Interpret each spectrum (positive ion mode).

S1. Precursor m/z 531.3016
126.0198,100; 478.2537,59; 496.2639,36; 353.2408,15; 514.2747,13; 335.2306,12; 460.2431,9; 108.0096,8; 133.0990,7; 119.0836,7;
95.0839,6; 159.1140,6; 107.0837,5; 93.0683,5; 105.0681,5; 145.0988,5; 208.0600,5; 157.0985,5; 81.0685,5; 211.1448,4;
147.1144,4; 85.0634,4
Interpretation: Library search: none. Formula: undetermined. Neutral losses: NH3 to 514.2747, H2O + NH3 to 496.2639. Observed at 300 s.

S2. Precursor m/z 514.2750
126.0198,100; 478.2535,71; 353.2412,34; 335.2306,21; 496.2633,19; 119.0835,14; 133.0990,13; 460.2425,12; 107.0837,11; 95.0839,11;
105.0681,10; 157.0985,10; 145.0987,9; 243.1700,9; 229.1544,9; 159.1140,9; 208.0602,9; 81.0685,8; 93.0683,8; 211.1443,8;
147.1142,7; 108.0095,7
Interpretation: Tentative composition C26H42NO7S+. The selected precursor is its M+2 isotope peak. Observed at 300 s.

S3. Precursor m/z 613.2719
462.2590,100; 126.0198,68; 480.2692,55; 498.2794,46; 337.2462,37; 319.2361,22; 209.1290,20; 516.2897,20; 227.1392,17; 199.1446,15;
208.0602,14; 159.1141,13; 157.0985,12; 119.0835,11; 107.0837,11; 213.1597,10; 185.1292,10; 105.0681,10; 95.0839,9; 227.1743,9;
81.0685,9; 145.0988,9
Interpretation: Tentative composition C26H47N2O10S2+. The selected precursor is its M+2 isotope peak. Estimated probability 0.59. Observed at 301 s.

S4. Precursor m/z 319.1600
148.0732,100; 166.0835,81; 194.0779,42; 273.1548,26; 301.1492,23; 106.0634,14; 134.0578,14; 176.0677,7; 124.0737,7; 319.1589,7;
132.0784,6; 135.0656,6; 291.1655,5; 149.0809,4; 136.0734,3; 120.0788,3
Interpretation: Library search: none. Formula: undetermined. Neutral losses: H2O to 301.1492, CH2O2 to 273.1548. Observed at 303 s.

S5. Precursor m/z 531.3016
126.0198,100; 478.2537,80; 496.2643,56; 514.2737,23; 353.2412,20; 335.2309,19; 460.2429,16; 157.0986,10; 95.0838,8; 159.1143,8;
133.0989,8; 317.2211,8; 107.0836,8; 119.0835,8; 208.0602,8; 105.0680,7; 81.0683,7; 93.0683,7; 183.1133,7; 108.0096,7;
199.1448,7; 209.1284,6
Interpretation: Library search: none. Formula: undetermined. Neutral losses: NH3 to 514.2737, H2O + NH3 to 496.2643. Observed at 303 s.

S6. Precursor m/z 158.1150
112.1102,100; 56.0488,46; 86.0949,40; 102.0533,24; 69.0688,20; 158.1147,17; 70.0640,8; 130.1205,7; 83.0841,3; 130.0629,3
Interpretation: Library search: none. Formula: undetermined. Neutral losses: CH2O2 to 112.1102, C4H8 to 102.0533. By mass alone: 56.0488 C3H6N+. Observed at 304 s.

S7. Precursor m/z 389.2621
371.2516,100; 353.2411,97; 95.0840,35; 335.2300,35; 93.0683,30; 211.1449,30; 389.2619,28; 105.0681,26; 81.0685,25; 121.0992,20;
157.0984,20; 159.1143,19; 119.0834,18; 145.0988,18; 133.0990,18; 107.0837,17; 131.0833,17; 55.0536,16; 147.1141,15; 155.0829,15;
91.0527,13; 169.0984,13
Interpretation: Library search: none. Formula: undetermined. Neutral losses: H2O to 371.2516, 2 H2O to 353.2411, 3 H2O to 335.2300. By mass alone: 55.0536 C4H7+. Observed at 304 s.

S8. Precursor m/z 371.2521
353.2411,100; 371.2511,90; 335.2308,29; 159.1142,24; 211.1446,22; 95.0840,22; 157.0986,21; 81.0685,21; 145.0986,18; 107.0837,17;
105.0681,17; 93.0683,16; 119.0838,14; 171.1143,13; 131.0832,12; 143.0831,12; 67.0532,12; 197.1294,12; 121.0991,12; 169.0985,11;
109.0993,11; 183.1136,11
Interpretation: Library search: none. Formula: undetermined. Neutral losses: H2O to 353.2411, 2 H2O to 335.2308. Observed at 306 s.

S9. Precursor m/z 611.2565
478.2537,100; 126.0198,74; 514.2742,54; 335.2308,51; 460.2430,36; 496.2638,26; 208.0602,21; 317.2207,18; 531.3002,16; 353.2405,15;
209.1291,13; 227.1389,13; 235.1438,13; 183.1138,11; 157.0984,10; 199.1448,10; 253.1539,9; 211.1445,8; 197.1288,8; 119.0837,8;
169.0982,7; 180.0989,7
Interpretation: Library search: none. Formula: undetermined. Neutral losses: SO3 to 531.3002. Observed at 307 s.

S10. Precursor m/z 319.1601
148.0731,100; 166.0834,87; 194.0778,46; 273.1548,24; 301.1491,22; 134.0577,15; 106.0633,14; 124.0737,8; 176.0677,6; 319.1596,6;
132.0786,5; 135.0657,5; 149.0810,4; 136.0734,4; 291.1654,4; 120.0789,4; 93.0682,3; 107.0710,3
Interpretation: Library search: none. Formula: undetermined. Neutral losses: H2O to 301.1491, CH2O2 to 273.1548. Observed at 307 s.

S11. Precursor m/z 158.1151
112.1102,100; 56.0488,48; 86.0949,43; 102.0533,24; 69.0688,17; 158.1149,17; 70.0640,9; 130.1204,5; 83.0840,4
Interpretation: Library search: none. Formula: undetermined. Neutral losses: CH2O2 to 112.1102, C4H8 to 102.0533. By mass alone: 56.0488 C3H6N+. Observed at 307 s.

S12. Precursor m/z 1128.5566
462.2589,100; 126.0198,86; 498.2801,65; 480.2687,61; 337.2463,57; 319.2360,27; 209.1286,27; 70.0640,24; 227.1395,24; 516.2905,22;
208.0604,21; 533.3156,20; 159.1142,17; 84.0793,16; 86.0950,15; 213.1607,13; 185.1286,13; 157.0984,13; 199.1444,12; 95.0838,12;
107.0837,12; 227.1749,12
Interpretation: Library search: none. Formula: undetermined. Observed at 308 s.

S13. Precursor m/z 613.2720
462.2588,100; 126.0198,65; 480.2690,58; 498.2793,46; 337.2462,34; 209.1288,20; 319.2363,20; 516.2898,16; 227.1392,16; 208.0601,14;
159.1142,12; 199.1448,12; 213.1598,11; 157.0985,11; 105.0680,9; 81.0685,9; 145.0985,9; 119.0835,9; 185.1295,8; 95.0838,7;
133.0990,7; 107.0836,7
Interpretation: Tentative composition C26H47N2O10S2+. The selected precursor is its M+2 isotope peak. Estimated probability 0.71. Observed at 309 s.

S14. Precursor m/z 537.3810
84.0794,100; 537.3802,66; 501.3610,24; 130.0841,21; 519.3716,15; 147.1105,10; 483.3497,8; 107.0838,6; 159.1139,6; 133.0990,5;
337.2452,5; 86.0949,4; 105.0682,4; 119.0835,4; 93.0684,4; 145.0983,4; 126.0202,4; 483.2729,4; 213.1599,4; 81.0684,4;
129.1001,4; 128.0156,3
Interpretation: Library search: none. Formula: undetermined. Neutral losses: H2O to 519.3716, 2 H2O to 501.3610. Observed at 309 s.

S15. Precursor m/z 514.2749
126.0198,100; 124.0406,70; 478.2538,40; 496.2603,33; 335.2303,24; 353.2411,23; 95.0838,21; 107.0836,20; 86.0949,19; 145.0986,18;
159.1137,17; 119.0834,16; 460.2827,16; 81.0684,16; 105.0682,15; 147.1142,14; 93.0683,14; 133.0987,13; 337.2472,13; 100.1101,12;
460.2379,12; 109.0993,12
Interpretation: Tentative composition C26H42NO7S+. The selected precursor is its M+2 isotope peak. Observed at 309 s.

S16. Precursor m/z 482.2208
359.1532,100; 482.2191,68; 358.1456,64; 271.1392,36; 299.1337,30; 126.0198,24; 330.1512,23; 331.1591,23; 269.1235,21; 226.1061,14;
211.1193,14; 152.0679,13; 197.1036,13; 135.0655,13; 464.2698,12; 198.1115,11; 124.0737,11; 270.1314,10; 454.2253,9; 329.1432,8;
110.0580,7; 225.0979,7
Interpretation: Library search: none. Formula candidates: C18H37NNaO12+ (score 0.09, explains 91%). Observed at 309 s.

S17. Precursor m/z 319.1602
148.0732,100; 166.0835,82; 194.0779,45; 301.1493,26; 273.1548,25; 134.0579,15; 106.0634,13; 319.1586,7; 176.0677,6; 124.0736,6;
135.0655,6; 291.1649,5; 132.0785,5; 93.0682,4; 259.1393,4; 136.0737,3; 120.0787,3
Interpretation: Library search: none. Formula: undetermined. Neutral losses: H2O to 301.1493, CH2O2 to 273.1548. Observed at 311 s.

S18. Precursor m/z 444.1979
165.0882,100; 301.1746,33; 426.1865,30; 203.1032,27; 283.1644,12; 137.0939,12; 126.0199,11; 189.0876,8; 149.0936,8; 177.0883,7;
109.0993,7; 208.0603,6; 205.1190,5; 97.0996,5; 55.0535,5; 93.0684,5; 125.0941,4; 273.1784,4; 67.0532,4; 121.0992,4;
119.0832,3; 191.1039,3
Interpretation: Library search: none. Formula: undetermined. Neutral losses: H2O to 426.1865. By mass alone: 55.0535 C4H7+. Observed at 311 s.

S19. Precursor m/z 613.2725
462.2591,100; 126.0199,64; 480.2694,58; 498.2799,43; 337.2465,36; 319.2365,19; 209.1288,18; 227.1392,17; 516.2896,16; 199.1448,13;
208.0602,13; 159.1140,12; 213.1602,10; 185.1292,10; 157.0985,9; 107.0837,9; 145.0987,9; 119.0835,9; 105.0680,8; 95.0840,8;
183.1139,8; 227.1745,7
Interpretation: Tentative composition C26H47N2O10S2+. The selected precursor is its M+2 isotope peak. Estimated probability 0.66. Observed at 312 s.

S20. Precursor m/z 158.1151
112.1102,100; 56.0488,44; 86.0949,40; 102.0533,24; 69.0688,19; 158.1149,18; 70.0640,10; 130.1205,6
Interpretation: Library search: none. Formula: undetermined. Neutral losses: CH2O2 to 112.1102, C4H8 to 102.0533. By mass alone: 56.0488 C3H6N+. Observed at 312 s.

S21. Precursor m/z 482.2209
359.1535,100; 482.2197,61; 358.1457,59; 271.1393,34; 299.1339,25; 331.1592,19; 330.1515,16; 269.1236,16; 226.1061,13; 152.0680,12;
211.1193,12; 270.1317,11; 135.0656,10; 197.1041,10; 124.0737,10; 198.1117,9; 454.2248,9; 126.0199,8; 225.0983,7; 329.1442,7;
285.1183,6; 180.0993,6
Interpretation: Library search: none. Formula candidates: C24H36NO7S+ (score 0.23, explains 93%). Observed at 313 s.

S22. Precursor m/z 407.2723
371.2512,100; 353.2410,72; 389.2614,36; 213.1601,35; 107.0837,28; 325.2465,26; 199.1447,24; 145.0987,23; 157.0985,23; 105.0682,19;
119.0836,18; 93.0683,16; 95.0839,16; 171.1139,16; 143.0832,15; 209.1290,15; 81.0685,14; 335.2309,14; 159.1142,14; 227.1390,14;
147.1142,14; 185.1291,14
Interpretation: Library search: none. Formula: undetermined. Neutral losses: H2O to 389.2614, 2 H2O to 371.2512, 3 H2O to 353.2410. Observed at 313 s.

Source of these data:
Source: Mus musculus
MS platform: Q Exactive
Title: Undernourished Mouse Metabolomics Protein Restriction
